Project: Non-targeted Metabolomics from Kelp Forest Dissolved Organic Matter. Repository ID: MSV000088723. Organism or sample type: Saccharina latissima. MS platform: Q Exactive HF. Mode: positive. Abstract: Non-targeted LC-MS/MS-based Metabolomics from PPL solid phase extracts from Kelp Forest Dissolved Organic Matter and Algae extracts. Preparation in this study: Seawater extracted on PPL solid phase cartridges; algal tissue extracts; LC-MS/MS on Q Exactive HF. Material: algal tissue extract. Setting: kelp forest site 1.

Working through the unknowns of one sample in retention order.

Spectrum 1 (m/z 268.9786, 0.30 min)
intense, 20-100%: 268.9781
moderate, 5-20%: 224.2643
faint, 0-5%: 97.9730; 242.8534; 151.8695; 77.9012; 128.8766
Likely inorganic or metal-containing ion. (p = 0.65)

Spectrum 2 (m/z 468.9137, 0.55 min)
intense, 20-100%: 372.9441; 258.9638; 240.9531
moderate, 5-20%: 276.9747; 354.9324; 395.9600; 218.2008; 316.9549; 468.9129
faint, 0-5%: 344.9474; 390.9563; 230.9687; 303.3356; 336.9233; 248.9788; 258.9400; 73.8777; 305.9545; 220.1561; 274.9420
Likely inorganic or metal-containing ion. (p = 0.80)

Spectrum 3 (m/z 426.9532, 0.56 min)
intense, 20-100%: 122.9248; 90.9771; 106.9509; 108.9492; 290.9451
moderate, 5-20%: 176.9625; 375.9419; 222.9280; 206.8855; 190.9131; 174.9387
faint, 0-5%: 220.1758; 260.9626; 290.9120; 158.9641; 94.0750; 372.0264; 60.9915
Likely inorganic or metal-containing ion. (p = 0.65)

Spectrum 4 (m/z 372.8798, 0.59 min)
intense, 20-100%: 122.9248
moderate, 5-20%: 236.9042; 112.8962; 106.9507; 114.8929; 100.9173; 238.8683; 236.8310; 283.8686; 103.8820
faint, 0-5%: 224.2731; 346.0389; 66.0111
Likely inorganic or metal-containing ion. (p = 0.80)

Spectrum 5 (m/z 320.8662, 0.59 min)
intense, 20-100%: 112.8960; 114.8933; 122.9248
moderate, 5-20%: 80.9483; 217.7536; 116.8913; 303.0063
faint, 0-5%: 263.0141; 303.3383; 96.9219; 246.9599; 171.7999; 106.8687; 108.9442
Likely inorganic or metal-containing ion. (p = 0.80)

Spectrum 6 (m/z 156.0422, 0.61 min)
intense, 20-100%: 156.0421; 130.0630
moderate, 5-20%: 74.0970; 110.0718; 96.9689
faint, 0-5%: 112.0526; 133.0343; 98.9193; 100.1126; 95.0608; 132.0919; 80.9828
Losses from the precursor: CO2 to 112.0526, C3H9N to 96.9689. Formula: undetermined. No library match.

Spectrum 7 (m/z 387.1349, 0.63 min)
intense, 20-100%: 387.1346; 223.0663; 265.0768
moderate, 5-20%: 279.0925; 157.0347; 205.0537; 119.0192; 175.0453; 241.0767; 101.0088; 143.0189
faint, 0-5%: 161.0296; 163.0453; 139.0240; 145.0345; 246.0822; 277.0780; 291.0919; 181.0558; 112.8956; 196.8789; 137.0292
Losses from the precursor: C6H10O4 to 241.0767. Ranked ion formulas (unconfirmed): C18H24N2NaO4S+ 0.13. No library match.

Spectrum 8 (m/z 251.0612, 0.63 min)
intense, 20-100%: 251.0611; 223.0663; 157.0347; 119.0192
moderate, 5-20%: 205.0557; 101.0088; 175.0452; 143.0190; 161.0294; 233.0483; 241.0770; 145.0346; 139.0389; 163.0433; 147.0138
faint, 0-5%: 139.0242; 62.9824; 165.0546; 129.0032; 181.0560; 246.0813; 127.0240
Losses from the precursor: CO to 223.0663, CH2O2 to 205.0557, C5H8O4 to 119.0192. Formula: undetermined. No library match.

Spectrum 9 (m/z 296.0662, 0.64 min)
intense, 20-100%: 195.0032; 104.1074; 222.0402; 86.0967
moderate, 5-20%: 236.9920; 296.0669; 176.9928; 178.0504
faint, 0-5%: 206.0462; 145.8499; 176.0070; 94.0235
Composition C8H20KNO6P+; not identified further. This ion alone may not settle the call.

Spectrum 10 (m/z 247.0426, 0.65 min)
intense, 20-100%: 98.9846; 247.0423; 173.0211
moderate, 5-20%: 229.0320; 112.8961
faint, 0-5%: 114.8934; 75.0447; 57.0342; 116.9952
Ranked ion formulas (unconfirmed): C7H12NaO8+ 0.87. Top candidate: [M+Na]+ of C7H12O8. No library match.

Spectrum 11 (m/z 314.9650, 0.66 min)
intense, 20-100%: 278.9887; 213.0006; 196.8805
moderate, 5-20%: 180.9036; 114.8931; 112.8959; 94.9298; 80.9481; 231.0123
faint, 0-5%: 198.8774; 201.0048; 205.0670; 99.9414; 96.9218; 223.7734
Likely inorganic or metal-containing ion. (p = 0.65)

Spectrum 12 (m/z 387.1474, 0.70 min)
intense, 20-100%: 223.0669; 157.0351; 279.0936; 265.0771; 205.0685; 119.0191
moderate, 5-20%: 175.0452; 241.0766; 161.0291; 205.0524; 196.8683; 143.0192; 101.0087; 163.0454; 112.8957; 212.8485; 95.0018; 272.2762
Ion formula probably C12H28NaO12+. This ion alone may not settle the call.

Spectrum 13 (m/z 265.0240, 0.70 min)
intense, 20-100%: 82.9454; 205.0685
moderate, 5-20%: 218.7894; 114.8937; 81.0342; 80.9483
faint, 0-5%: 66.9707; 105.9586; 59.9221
Likely inorganic or metal-containing ion. (p = 0.65)

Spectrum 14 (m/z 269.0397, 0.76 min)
intense, 20-100%: 176.9926 [C3H7NaO5P+]; 269.0395 [C6H15NaO8P+ (precursor)]; 195.0028 [C3H9NaO6P+]
moderate, 5-20%: 115.0366 [C3H8NaO3+]
[M+Na]+ of C6H15O8P; best candidate, uncertain: glycero-3-phospho-(1'-glycerol), O=P(O)(OCC(O)CO)OCC(O)CO. (p = 0.51).
Structure candidates for C6H15O8P [M+Na]+, most likely first: glycero-3-phospho-(1'-glycerol), O=P(O)(OCC(O)CO)OCC(O)CO 51%; bis(1,3-dihydroxypropan-2-yl) hydrogen phosphate, O=P(O)(OC(CO)CO)OC(CO)CO 7%; O=P(O)(OCC(O)CO)OC(CO)CO 4%; other 38%

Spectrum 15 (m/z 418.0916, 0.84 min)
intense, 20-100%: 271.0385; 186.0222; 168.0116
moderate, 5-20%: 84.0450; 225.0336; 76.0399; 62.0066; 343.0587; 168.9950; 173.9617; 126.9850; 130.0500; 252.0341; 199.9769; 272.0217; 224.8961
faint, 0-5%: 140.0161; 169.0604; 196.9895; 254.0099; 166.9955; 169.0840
Ranked ion formulas (unconfirmed): C15H20N3O9S+ 0.73. Top candidate: [M+H]+ of C15H19N3O9S. If C15H20N3O9S+: peaks explained: 271.0385 C10H11N2O5S+, 252.0341 C11H10NO4S+, 225.0336 C9H9N2O3S+, 186.0222 C7H8NO3S+, 173.9617 C3N3O4S+, 169.0604 C7H9N2O3+, 168.0116 C7H6NO2S+, 140.0161 C6H6NOS+, 130.0500 C5H8NO3+, 126.9850 C5H3O2S+, 84.0450 C4H6NO+, 76.0399 C2H6NO2+, 62.0066 CH4NS+. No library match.

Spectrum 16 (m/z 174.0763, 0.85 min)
intense, 20-100%: 86.0606 [C4H8NO+]; 132.0807; 128.0708 [C6H10NO2+]; 174.0746 [C7H12NO4+ (precursor)]; 159.1048; 118.0654
moderate, 5-20%: 55.9350; 132.0661 [C5H10NO3+]; 72.9376; 87.0447 [C4H7O2+]; 71.0609; 128.9506; 145.0884; 90.9482; 144.9580; 129.9525; 151.9766; 106.0651; 131.9508; 105.9348; 145.9983; 84.0449 [C4H6NO+]
[M+H]+ of C7H11NO4; best candidate, uncertain: Oxaceprol, CC(=O)N1CC(O)CC1C(=O)O. (p = 0.56).
Structure candidates for C7H11NO4 [M+H]+, most likely first: Oxaceprol, CC(=O)N1CC(O)CC1C(=O)O 56%; other 44%

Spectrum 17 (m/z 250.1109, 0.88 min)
intense, 20-100%: 85.0290 [C4H5O2+]; 250.1107 [C10H20NO4S+ (precursor)]
moderate, 5-20%: 60.0815 [C3H10N+]; 191.0372 [C7H11O4S+]; 61.0114 [C2H5S+]
faint, 0-5%: 144.1017; 84.0452
C10H20NO4S+; most likely C10H19NO4S as [M+H]+. No structure assigned. (p = 0.72)

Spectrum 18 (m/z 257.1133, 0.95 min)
intense, 20-100%: 257.1133 [C11H17N2O5+ (precursor)]; 240.0868 [C11H14NO5+]; 125.0714 [C6H9N2O+]; 108.0448 [C6H6NO+]
moderate, 5-20%: 149.0237 [C8H5O3+]; 224.2763; 153.0186 [C7H5O4+]; 82.0656 [C5H8N+]; 198.8513; 66.9332
[M+H]+ of C11H16N2O5; best candidate, uncertain: 1-(beta-Ribofuranosyl)-1,4-dihydronicotinamide, NC(=O)C1=CN(C2OC(CO)C(O)C2O)C=CC1. (p = 0.57).
Structure candidates for C11H16N2O5 [M+H]+, most likely first: 1-(beta-Ribofuranosyl)-1,4-dihydronicotinamide, NC(=O)C1=CN(C2OC(CO)C(O)C2O)C=CC1 57%; NC(=O)C1=CN(C2(O)COC(CO)C2O)C=CC1 3%; other 40%

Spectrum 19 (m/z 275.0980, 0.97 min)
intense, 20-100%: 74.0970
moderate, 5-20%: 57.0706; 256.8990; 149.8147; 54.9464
By mass alone: 74.0970 C4H12N+, 57.0706 C4H9+. Formula: undetermined. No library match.

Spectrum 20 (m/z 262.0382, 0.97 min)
intense, 20-100%: 136.0759 [C8H10NO+ tyrosine immonium]; 216.0324 [C8H10NO4S+]
moderate, 5-20%: 217.7519; 119.0496 [C8H7O+]; 165.0542 [C9H9O3+]; 147.0440; 251.8589
faint, 0-5%: 123.0440 [C7H7O2+]; 91.0550; 182.0807; 221.8920; 159.1812
Likely tyrosine O-sulfate, NC(Cc1ccc(OS(=O)(=O)O)cc1)C(=O)O (C9H11NO6S, [M+H]+). (p = 0.76).
Structure candidates for C9H11NO6S [M+H]+, most likely first: tyrosine O-sulfate, NC(Cc1ccc(OS(=O)(=O)O)cc1)C(=O)O 76%; other 24%

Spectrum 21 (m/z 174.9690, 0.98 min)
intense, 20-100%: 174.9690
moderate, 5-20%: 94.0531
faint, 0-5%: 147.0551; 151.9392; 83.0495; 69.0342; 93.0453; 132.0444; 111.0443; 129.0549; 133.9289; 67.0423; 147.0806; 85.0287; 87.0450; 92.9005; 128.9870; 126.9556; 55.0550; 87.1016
Formula: undetermined. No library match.

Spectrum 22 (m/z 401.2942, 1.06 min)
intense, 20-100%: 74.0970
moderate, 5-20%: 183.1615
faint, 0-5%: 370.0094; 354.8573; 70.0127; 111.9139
By mass alone: 74.0970 C4H12N+. Ranked ion formulas (unconfirmed): C28H37N2+ 0.09. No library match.
